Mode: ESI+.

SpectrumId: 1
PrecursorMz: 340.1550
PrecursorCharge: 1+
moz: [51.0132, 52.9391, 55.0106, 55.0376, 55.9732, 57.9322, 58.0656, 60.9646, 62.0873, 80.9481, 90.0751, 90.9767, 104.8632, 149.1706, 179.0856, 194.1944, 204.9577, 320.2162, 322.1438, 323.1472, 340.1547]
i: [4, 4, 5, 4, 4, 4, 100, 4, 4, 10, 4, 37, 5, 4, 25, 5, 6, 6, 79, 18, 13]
Mass differences fit H2O to 322.1438. Small ions: 58.0656 C3H8N+. tR 3.7 min.

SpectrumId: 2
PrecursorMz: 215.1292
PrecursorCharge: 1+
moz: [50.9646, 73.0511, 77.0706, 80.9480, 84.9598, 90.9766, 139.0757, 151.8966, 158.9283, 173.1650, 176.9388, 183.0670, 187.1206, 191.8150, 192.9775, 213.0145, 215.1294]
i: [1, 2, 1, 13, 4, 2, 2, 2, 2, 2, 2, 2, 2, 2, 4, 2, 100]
Likely inorganic or metal-containing ion. tR 2.0 min.

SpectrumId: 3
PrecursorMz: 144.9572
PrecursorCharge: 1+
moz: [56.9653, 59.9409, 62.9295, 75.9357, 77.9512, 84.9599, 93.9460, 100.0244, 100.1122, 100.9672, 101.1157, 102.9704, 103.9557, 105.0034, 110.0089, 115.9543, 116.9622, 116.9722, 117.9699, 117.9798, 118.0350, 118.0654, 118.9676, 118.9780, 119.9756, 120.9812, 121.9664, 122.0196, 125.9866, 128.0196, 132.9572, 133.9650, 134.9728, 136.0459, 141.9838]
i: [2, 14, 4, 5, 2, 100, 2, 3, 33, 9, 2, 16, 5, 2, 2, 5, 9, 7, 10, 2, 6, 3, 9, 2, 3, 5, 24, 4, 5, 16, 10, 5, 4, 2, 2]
Likely inorganic or metal-containing ion. tR 0.6 min.

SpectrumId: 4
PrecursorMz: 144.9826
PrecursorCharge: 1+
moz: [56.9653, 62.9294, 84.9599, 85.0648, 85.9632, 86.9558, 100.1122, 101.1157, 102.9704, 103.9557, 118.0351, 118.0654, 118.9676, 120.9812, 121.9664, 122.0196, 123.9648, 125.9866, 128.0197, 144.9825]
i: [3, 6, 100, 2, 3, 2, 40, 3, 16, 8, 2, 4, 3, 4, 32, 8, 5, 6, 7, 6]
Likely inorganic or metal-containing ion. tR 2.4 min.

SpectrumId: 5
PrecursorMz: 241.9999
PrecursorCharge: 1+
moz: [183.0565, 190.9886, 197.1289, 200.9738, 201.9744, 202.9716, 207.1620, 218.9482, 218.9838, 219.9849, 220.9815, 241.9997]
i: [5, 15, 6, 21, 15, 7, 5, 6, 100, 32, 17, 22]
Likely inorganic or metal-containing ion. tR 0.5 min.

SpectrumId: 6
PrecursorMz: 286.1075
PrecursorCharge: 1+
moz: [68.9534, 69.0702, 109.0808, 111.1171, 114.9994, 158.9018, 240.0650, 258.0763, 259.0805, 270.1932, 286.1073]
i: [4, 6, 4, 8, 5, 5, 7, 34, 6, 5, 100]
Ion formula probably C16H16NO4+. tR 2.7 min.
Annotated peaks: 69.0702 C5H9+; 240.0650 C14H10NO3+ (C2H6O lost); 258.0763 C14H12NO4+ (C2H4 lost); 286.1073 C16H16NO4+ precursor

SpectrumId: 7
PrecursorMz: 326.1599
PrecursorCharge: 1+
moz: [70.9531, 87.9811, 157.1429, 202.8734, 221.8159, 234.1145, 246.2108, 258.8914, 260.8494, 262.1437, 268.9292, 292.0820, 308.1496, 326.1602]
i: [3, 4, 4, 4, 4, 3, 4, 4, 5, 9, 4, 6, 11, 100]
Ion formula probably C16H24NO6+. tR 2.7 min.

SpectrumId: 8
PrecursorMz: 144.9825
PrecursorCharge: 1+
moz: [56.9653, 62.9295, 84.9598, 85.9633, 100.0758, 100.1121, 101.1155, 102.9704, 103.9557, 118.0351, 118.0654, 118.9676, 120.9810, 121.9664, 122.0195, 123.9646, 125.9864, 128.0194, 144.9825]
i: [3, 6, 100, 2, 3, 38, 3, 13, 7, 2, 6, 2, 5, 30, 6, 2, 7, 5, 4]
Likely inorganic or metal-containing ion. tR 1.0 min.

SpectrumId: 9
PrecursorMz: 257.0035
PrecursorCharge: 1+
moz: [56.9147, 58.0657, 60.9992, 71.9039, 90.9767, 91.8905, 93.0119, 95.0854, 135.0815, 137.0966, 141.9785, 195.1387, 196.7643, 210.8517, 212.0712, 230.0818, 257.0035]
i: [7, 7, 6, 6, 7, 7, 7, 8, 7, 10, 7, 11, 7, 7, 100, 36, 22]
No confident match or formula. tR 3.4 min.

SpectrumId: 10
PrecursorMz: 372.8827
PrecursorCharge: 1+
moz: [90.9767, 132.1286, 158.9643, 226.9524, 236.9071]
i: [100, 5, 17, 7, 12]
Likely inorganic or metal-containing ion. tR 0.6 min.

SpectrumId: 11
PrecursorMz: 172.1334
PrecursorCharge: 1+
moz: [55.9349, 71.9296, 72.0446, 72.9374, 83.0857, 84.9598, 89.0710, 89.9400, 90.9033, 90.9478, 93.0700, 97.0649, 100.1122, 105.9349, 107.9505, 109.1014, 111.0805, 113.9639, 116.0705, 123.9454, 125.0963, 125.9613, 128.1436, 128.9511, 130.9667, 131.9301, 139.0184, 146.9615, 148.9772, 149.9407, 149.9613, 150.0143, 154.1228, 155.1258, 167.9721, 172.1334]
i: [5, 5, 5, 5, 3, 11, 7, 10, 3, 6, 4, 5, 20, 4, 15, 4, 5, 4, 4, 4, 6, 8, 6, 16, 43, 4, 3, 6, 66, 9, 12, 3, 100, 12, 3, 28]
[M+H]+ of C9H17NO2, probably gabapentin, NCC1(CC(=O)O)CCCCC1. Much of the strong signal is not assigned to this ion. tR 0.7 min.

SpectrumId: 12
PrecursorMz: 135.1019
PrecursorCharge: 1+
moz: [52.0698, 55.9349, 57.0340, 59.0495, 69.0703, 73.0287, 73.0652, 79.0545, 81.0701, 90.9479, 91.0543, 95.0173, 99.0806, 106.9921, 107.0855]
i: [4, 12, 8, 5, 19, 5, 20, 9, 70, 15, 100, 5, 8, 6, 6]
C6H15O3+; most likely C6H14O3 as [M+H]+. No structure assigned. tR 1.1 min.

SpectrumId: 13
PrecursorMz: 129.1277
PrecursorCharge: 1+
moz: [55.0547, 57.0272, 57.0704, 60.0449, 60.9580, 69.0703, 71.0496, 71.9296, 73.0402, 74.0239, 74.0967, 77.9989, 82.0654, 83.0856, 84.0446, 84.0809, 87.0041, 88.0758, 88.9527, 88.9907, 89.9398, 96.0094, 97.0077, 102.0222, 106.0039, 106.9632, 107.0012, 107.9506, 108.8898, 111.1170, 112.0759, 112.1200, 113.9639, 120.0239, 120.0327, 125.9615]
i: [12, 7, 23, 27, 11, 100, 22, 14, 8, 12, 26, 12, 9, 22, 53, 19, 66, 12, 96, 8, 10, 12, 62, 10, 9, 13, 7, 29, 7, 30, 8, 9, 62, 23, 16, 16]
Mass differences fit H2O to 111.1170, C2H6O to 83.0856. Small ions: 111.1170 C8H15+, 84.0809 C5H10N+, 83.0856 C6H11+, 74.0967 C4H12N+, 71.0496 C4H7O+, 69.0703 C5H9+, 57.0704 C4H9+, 55.0547 C4H7+. Possible markers: 84.0809 (lysine or pipecolate immonium). tR 3.2 min.

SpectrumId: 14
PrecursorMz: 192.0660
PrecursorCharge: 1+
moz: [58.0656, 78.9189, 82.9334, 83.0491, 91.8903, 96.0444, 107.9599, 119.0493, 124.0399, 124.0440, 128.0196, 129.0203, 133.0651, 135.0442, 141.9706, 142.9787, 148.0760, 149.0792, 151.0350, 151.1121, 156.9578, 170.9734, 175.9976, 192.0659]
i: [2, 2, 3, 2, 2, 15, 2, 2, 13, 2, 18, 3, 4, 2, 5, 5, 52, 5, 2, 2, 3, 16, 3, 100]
Ion formula probably C10H10NO3+. The call may need more than this one scan. tR 0.6 min.
Annotated peaks: 96.0444 C5H6NO+ (C5H4O2 lost); 119.0493 C8H7O+ (C2H3NO2 lost); 124.0399 C6H6NO2+ (C4H4O lost); 133.0651 C9H9O+ (CHNO2 lost); 135.0442 C8H7O2+ (C2H3NO lost); 148.0760 C9H10NO+ (CO2 lost); 192.0659 C10H10NO3+ precursor

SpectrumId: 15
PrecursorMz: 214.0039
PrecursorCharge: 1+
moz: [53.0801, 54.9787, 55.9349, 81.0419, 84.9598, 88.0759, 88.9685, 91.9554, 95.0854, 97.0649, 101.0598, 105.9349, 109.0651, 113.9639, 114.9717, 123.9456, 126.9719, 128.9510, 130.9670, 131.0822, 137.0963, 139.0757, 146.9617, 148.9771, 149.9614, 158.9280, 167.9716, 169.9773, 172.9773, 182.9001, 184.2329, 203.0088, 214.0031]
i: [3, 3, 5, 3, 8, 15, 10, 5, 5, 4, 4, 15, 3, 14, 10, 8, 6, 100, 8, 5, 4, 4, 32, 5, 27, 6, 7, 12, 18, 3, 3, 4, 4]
Likely inorganic or metal-containing ion. tR 0.7 min.

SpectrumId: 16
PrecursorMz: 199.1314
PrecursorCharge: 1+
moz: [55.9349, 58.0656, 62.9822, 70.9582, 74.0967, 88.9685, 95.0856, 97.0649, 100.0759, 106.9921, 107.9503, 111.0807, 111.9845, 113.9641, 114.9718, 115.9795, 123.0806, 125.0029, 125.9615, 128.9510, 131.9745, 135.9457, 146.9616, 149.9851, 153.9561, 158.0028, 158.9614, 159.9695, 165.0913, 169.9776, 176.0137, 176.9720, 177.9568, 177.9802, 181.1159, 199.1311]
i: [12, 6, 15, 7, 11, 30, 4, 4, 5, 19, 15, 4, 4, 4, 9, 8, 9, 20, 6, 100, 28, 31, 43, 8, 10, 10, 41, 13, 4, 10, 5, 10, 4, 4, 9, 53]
Small ions: 123.0806 C8H11O+, 74.0967 C4H12N+. tR 3.3 min.

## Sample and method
Instrument: Q Exactive
Run type: pooled QC
Title: Nicotine Feeding Response Metabolomics
Tags: nicotine, untargetted metabolomics
Accession: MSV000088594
